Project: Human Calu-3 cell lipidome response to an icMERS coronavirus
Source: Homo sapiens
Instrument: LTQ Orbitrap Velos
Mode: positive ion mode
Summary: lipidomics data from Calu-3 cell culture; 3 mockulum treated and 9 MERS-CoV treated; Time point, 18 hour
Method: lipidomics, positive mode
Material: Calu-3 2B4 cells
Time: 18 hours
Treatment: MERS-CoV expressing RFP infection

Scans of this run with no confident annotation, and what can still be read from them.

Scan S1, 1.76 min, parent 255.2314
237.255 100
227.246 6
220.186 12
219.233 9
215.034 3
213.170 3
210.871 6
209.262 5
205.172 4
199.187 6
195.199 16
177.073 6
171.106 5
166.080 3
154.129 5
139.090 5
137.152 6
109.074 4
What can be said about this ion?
Ion formula probably C16H31O2+. Some main peaks are unassigned, so the spectrum may be mixed.

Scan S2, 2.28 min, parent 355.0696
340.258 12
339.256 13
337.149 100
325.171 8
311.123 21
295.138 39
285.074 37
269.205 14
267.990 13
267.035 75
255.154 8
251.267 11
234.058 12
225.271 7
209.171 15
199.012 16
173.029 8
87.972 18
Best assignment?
Reads as siloxane background ion. This scan alone may not settle the call. Confidence 0.93.

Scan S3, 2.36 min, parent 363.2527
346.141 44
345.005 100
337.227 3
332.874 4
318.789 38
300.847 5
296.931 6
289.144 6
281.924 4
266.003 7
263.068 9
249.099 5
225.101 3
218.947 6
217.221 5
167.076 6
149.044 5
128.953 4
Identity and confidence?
Ion formula probably C22H35O4+. This scan alone may not settle the call. Some main peaks are unassigned, so the spectrum may be mixed.

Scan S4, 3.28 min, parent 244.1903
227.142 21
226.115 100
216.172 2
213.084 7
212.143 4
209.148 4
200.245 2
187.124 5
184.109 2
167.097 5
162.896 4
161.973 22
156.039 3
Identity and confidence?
Ion formula probably C13H26NO3+. This scan alone may not settle the call. Some main peaks are unassigned, so the spectrum may be mixed.

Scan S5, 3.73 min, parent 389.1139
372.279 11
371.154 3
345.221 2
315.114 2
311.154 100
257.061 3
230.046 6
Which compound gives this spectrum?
Ion formula C17H22N2NaO5S+; adduct and structure open. Another ion of the same compound would help confirm this. Some main peaks are unassigned, so the spectrum may be mixed.

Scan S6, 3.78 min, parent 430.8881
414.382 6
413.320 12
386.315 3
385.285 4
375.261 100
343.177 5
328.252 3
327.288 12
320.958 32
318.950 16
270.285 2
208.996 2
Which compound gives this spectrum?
Reads as inorganic or metal-containing ion. This scan alone may not settle the call. Confidence 0.78.

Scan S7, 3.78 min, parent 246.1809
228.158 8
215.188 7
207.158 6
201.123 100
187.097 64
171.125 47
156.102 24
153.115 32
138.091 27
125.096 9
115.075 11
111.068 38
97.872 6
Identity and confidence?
Neutral losses: C2H7N to 201.123. Small ions: 156.102 C8H14NO2+, 125.096 C8H13O+, 115.075 C6H11O2+.

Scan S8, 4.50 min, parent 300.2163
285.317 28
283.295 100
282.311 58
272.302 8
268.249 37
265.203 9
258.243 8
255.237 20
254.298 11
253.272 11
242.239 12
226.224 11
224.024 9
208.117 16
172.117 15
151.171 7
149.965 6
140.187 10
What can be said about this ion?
Ion formula probably C16H30NO4+. Some main peaks are unassigned, so the spectrum may be mixed.

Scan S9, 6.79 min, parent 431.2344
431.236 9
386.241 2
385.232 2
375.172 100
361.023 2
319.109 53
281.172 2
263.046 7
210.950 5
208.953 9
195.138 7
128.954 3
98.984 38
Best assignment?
Neutral losses: C4H8 to 375.172. Formula candidates: C26H36ClO3+ 0.29.

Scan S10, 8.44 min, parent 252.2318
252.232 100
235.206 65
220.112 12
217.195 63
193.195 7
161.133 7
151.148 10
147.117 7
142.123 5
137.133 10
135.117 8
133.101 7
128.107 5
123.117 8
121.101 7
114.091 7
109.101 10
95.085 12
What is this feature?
Likely formula C16H29NO ([M+H]+, ion C16H30NO+). Class: Fatty Acyls. Confidence 0.85.
Peak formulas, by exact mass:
95.085 C7H11+
109.101 C8H13+
114.091 C6H12NO+
121.101 C9H13+
123.117 C9H15+
128.107 C7H14NO+
133.101 C10H13+
135.117 C10H15+
137.133 C10H17+
142.123 C8H16NO+
151.148 C11H19+
193.195 C14H25+
217.195 C16H25+
235.206 C16H27O+
252.232 precursor

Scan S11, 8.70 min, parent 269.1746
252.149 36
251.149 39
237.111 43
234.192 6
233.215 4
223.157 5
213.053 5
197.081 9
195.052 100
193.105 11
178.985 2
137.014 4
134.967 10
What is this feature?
Ion formula C15H25O4+; adduct and structure open. This scan alone may not settle the call. Some main peaks are unassigned, so the spectrum may be mixed.

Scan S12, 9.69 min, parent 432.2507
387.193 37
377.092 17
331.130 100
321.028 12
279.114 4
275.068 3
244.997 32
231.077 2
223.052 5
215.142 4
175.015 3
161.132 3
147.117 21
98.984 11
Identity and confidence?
Neutral losses: C2H7N to 387.193. Small ions: 147.117 C11H15+.

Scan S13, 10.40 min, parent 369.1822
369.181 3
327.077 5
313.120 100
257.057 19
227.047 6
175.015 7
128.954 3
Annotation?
Neutral losses: C4H8 to 313.120. Formula candidates: C19H30O5P+ 0.47.

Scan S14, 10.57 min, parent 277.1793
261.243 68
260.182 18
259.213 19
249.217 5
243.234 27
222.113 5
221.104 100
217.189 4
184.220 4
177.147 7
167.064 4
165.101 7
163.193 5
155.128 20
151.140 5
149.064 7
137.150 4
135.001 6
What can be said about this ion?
Ion formula C17H25O3+; adduct and structure open. This scan alone may not settle the call. Some main peaks are unassigned, so the spectrum may be mixed.

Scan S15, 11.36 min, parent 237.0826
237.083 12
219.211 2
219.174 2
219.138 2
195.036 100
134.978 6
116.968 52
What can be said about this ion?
Reads as calcium adduct ion (CaC8H21O3S+). Confidence 0.93.

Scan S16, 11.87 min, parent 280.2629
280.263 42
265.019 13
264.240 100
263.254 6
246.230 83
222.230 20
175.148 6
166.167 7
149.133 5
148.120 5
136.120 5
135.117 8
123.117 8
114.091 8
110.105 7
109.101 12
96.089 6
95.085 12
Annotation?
Ion formula C18H34NO+; adduct and structure open. This scan alone may not settle the call. Some main peaks are unassigned, so the spectrum may be mixed.

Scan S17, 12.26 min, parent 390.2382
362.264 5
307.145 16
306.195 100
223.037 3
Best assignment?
Formula candidates: C21H32N3O4+ 0.14.

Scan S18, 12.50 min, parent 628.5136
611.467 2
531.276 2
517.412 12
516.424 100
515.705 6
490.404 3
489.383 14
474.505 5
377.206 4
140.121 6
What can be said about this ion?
Formula candidates: C36H70NO7+ 0.67. If C36H70NO7+: fragment formulas: 517.412 C29H57O7+, 516.424 C29H58NO6+, 474.505 C33H64N+.

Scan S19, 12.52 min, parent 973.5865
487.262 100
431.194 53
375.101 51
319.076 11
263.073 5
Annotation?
Likely formula C29H43O4P ([2M+H]+, ion C58H87O8P2+). Another ion of the same compound would help confirm this. Confidence 0.75.
Peak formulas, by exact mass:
431.194 C17H37O8P2+

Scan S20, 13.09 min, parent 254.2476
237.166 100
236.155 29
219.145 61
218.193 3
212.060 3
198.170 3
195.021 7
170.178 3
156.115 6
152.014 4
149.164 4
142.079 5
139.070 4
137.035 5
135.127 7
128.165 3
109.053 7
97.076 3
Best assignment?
Ion formula C16H32NO+; adduct and structure open. This scan alone may not settle the call. Some main peaks are unassigned, so the spectrum may be mixed.

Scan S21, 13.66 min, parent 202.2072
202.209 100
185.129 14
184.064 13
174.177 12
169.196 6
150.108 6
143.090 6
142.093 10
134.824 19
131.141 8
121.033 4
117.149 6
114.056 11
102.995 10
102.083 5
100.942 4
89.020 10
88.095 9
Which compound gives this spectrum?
Neutral losses: C2H4 to 174.177.

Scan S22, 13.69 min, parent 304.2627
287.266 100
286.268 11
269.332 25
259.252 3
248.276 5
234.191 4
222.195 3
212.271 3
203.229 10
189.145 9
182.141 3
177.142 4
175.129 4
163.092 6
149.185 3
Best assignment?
Ion formula probably C20H34NO+. Some main peaks are unassigned, so the spectrum may be mixed.

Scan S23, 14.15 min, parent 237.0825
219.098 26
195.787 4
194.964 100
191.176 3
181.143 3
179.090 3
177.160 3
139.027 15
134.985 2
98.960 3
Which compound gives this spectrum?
Reads as calcium adduct ion (CaC8H21O3S+). This scan alone may not settle the call. Confidence 0.91.

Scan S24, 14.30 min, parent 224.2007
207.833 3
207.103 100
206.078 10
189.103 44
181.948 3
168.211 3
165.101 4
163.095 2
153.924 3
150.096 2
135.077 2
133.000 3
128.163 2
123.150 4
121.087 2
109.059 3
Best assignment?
Ion formula C14H26NO+; adduct and structure open. This scan alone may not settle the call. Some main peaks are unassigned, so the spectrum may be mixed.

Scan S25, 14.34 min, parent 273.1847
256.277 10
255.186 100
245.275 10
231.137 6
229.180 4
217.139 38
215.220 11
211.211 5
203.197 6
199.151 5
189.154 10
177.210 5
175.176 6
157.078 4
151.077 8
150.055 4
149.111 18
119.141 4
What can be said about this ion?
Ion formula probably C18H25O2+. This scan alone may not settle the call. Some main peaks are unassigned, so the spectrum may be mixed.
